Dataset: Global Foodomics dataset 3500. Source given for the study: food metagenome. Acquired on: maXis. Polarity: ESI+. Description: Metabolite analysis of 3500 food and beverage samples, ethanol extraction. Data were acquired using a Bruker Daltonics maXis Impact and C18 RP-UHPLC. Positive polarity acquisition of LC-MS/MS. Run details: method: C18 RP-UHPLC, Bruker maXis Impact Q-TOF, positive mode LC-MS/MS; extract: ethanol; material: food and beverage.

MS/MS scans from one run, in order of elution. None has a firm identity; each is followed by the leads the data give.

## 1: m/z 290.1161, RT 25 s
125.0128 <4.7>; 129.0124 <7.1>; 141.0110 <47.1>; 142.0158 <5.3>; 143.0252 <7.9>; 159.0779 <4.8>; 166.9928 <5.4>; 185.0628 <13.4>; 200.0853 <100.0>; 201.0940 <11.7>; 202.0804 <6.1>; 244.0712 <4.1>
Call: Formula candidates: C11H20N3O4S+ (90% of fragment height).

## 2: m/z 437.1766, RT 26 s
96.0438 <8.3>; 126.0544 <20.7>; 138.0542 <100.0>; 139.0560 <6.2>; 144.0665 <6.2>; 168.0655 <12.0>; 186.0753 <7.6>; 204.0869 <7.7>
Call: [M+H]+ of C17H28N2O11; a weak lead is (NAG)(anMUR)-None, CC(=O)NC1C(OC2C3COC(O3)C(N)C2OC(C)C(=O)O)OC(CO)C(O)C1O or something close to it. Class: Organooxygen compounds. Confidence 0.60.
Assigned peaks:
- 96.0438 C5H6NO+
- 126.0544 C6H8NO2+
- 138.0542 C7H8NO2+
- 144.0665 C6H10NO3+
- 168.0655 C8H10NO3+
- 186.0753 C8H12NO4+
- 204.0869 C8H14NO5+
Chance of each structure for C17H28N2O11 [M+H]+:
- (NAG)(anMUR)-None, CC(=O)NC1C(OC2C3COC(O3)C(N)C2OC(C)C(=O)O)OC(CO)C(O)C1O: 0.20
- other: 0.80

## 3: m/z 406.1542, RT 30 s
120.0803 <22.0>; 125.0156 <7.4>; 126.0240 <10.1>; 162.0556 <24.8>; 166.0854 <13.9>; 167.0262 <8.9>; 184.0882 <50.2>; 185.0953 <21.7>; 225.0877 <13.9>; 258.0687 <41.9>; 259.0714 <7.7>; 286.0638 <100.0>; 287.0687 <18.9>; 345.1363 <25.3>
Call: Not annotated.
